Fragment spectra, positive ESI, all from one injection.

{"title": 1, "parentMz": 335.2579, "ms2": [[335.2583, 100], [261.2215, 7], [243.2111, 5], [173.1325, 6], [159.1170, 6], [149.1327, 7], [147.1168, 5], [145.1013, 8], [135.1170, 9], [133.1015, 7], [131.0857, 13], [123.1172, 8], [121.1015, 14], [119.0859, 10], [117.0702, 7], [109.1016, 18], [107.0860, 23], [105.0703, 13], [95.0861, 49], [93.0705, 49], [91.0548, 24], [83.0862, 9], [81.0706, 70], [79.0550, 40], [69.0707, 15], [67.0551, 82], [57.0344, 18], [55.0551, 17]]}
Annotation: Tentatively the lipid MG 18:3 (C21H36O4, [M+H-H2O]+). CE 27.5.
Assigned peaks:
335.2583 precursor
261.2215 C18H29O+ (loss of C3H6O2)
243.2111 C18H27+ (loss of C3H8O3)
173.1325 C13H17+ (loss of C8H18O3)
159.1170 C12H15+ (loss of C9H20O3)
149.1327 C11H17+ (loss of C10H18O3)
147.1168 C11H15+ (loss of C10H20O3)
145.1013 C11H13+ (loss of C10H22O3)
135.1170 C10H15+
133.1015 C10H13+
131.0857 C10H11+
123.1172 C9H15+
121.1015 C9H13+
119.0859 C9H11+
117.0702 C9H9+
109.1016 C8H13+
107.0860 C8H11+
105.0703 C8H9+
95.0861 C7H11+
93.0705 C7H9+
91.0548 C7H7+
83.0862 C6H11+
81.0706 C6H9+
79.0550 C6H7+
69.0707 C5H9+
67.0551 C5H7+
57.0344 C3H5O+
55.0551 C4H7+

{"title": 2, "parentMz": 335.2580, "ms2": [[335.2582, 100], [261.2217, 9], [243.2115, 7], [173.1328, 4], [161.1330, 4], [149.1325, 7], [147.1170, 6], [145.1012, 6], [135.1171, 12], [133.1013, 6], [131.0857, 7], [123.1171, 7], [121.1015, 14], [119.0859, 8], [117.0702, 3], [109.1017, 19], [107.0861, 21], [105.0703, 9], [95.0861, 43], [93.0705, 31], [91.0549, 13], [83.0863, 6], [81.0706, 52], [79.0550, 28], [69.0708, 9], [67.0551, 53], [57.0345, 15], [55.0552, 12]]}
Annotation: Tentatively the lipid MG 18:3 (C21H36O4, [M+H-H2O]+). CE 27.5.
Assigned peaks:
335.2582 precursor
261.2217 C18H29O+ (loss of C3H6O2)
243.2115 C18H27+ (loss of C3H8O3)
173.1328 C13H17+ (loss of C8H18O3)
161.1330 C12H17+ (loss of C9H18O3)
149.1325 C11H17+ (loss of C10H18O3)
147.1170 C11H15+ (loss of C10H20O3)
145.1012 C11H13+ (loss of C10H22O3)
135.1171 C10H15+
133.1013 C10H13+
131.0857 C10H11+
123.1171 C9H15+
121.1015 C9H13+
119.0859 C9H11+
117.0702 C9H9+
109.1017 C8H13+
107.0861 C8H11+
105.0703 C8H9+
95.0861 C7H11+
93.0705 C7H9+
91.0549 C7H7+
83.0863 C6H11+
81.0706 C6H9+
79.0550 C6H7+
69.0708 C5H9+
67.0551 C5H7+
57.0345 C3H5O+
55.0552 C4H7+

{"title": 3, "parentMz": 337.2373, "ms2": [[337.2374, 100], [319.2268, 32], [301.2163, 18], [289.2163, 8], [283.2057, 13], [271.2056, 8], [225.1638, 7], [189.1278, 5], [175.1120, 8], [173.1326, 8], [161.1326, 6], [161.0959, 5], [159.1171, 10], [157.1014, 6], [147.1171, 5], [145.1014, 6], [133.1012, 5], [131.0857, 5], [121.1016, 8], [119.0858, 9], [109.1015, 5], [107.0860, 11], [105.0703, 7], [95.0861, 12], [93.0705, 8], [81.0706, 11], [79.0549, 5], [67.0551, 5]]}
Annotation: The ion is C20H33O4+. CE 27.5.
Assigned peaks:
337.2374 precursor
301.2163 C20H29O2+ (loss of 2 H2O)
289.2163 C19H29O2+ (loss of CH4O2)
283.2057 C20H27O+ (loss of 3 H2O)
271.2056 C19H27O+ (loss of CH6O3)
225.1638 C17H21+ (loss of C3H12O4)
189.1278 C13H17O+ (loss of C7H16O3)
175.1120 C12H15O+ (loss of C8H18O3)
173.1326 C13H17+ (loss of C7H16O4)
161.1326 C12H17+ (loss of C8H16O4)
161.0959 C11H13O+ (loss of C9H20O3)
159.1171 C12H15+ (loss of C8H18O4)
157.1014 C12H13+ (loss of C8H20O4)
147.1171 C11H15+ (loss of C9H18O4)
145.1014 C11H13+ (loss of C9H20O4)
133.1012 C10H13+
131.0857 C10H11+
121.1016 C9H13+
119.0858 C9H11+
109.1015 C8H13+
107.0860 C8H11+
105.0703 C8H9+
95.0861 C7H11+
93.0705 C7H9+
81.0706 C6H9+
79.0549 C6H7+
67.0551 C5H7+

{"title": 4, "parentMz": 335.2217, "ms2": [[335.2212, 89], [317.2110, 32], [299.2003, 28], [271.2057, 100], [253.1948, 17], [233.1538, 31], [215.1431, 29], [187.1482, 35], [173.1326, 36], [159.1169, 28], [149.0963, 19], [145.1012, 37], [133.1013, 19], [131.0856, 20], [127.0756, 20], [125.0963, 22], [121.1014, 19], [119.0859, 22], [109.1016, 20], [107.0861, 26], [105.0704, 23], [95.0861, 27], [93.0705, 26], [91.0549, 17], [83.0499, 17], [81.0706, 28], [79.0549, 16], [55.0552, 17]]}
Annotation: C20H31O4+; most likely C20H30O4 as [M+H]+. No structure assigned. CE 27.5.
Assigned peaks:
335.2212 precursor
271.2057 C19H27O+ (loss of CH2O2 + H2O)
233.1538 C15H21O2+ (loss of C5H10O2)
215.1431 C15H19O+ (loss of C5H12O3)
187.1482 C14H19+ (loss of C6H12O4)
173.1326 C13H17+ (loss of C7H14O4)
159.1169 C12H15+ (loss of C8H16O4)
149.0963 C10H13O+ (loss of C10H18O3)
145.1012 C11H13+ (loss of C9H18O4)
133.1013 C10H13+
131.0856 C10H11+
127.0756 C7H11O2+
125.0963 C8H13O+
121.1014 C9H13+
119.0859 C9H11+
109.1016 C8H13+
107.0861 C8H11+
105.0704 C8H9+
95.0861 C7H11+
93.0705 C7H9+
91.0549 C7H7+
83.0499 C5H7O+
81.0706 C6H9+
79.0549 C6H7+
55.0552 C4H7+

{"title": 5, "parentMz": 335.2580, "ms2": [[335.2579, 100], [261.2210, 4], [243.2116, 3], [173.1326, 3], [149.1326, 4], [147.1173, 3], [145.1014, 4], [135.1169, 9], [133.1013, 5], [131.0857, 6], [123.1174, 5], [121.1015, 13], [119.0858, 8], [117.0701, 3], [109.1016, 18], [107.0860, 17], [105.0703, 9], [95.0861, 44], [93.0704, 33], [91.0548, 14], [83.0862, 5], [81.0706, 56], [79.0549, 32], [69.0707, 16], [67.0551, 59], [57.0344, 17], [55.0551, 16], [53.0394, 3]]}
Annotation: Tentatively the lipid MG 18:3 (C21H36O4, [M+H-H2O]+). CE 27.5.
Assigned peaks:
335.2579 precursor
243.2116 C18H27+ (loss of C3H8O3)
173.1326 C13H17+ (loss of C8H18O3)
149.1326 C11H17+ (loss of C10H18O3)
147.1173 C11H15+ (loss of C10H20O3)
145.1014 C11H13+ (loss of C10H22O3)
135.1169 C10H15+
133.1013 C10H13+
131.0857 C10H11+
123.1174 C9H15+
121.1015 C9H13+
119.0858 C9H11+
117.0701 C9H9+
109.1016 C8H13+
107.0860 C8H11+
105.0703 C8H9+
95.0861 C7H11+
93.0704 C7H9+
91.0548 C7H7+
83.0862 C6H11+
81.0706 C6H9+
79.0549 C6H7+
69.0707 C5H9+
67.0551 C5H7+
57.0344 C3H5O+
55.0551 C4H7+
53.0394 C4H5+

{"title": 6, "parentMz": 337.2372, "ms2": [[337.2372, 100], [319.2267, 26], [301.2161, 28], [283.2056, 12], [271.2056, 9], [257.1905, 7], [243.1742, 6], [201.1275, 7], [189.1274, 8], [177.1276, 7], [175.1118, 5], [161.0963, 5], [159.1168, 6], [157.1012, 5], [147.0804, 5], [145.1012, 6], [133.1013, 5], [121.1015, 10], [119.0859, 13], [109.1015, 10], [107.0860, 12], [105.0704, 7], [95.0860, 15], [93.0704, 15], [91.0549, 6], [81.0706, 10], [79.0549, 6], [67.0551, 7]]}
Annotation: The ion is C20H33O4+. CE 27.5.
Assigned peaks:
337.2372 precursor
271.2056 C19H27O+ (loss of CH6O3)
257.1905 C18H25O+ (loss of C2H8O3)
189.1274 C13H17O+ (loss of C7H16O3)
177.1276 C12H17O+ (loss of C8H16O3)
175.1118 C12H15O+ (loss of C8H18O3)
161.0963 C11H13O+ (loss of C9H20O3)
159.1168 C12H15+ (loss of C8H18O4)
157.1012 C12H13+ (loss of C8H20O4)
147.0804 C10H11O+ (loss of C10H22O3)
145.1012 C11H13+ (loss of C9H20O4)
133.1013 C10H13+
121.1015 C9H13+
119.0859 C9H11+
109.1015 C8H13+
107.0860 C8H11+
105.0704 C8H9+
95.0860 C7H11+
93.0704 C7H9+
91.0549 C7H7+
81.0706 C6H9+
79.0549 C6H7+
67.0551 C5H7+

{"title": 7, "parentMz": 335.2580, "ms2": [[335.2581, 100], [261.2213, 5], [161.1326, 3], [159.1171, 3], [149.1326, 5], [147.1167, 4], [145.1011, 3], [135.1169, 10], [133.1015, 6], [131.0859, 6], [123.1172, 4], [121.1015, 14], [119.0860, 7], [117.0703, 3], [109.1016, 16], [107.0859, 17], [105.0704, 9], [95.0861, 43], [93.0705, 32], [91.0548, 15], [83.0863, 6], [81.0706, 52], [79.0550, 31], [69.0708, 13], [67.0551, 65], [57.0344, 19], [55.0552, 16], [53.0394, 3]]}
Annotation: Tentatively the lipid MG 18:3 (C21H36O4, [M+H-H2O]+). CE 27.5.
Assigned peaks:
335.2581 precursor
261.2213 C18H29O+ (loss of C3H6O2)
159.1171 C12H15+ (loss of C9H20O3)
149.1326 C11H17+ (loss of C10H18O3)
147.1167 C11H15+ (loss of C10H20O3)
135.1169 C10H15+
133.1015 C10H13+
131.0859 C10H11+
123.1172 C9H15+
121.1015 C9H13+
119.0860 C9H11+
117.0703 C9H9+
109.1016 C8H13+
107.0859 C8H11+
105.0704 C8H9+
95.0861 C7H11+
93.0705 C7H9+
91.0548 C7H7+
83.0863 C6H11+
81.0706 C6H9+
79.0550 C6H7+
69.0708 C5H9+
67.0551 C5H7+
57.0344 C3H5O+
55.0552 C4H7+
53.0394 C4H5+

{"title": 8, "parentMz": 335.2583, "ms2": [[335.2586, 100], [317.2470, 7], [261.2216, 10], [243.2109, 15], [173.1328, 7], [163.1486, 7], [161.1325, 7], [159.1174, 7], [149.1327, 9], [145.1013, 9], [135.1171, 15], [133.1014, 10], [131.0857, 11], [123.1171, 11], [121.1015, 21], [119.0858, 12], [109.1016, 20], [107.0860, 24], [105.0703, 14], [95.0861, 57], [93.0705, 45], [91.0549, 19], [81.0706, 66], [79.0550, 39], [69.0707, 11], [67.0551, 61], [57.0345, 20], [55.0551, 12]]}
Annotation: Tentatively the lipid MG 18:3 (C21H36O4, [M+H-H2O]+). CE 27.5.
Assigned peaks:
335.2586 precursor
261.2216 C18H29O+ (loss of C3H6O2)
243.2109 C18H27+ (loss of C3H8O3)
173.1328 C13H17+ (loss of C8H18O3)
163.1486 C12H19+ (loss of C9H16O3)
161.1325 C12H17+ (loss of C9H18O3)
159.1174 C12H15+ (loss of C9H20O3)
149.1327 C11H17+ (loss of C10H18O3)
145.1013 C11H13+ (loss of C10H22O3)
135.1171 C10H15+
133.1014 C10H13+
131.0857 C10H11+
123.1171 C9H15+
121.1015 C9H13+
119.0858 C9H11+
109.1016 C8H13+
107.0860 C8H11+
105.0703 C8H9+
95.0861 C7H11+
93.0705 C7H9+
91.0549 C7H7+
81.0706 C6H9+
79.0550 C6H7+
69.0707 C5H9+
67.0551 C5H7+
57.0345 C3H5O+
55.0551 C4H7+

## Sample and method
Source given for the study: Canna indica
Mass spectrometer: Q Exactive
Title: Reference metabolome of Canna indica, several tissues, redundant spectra removed
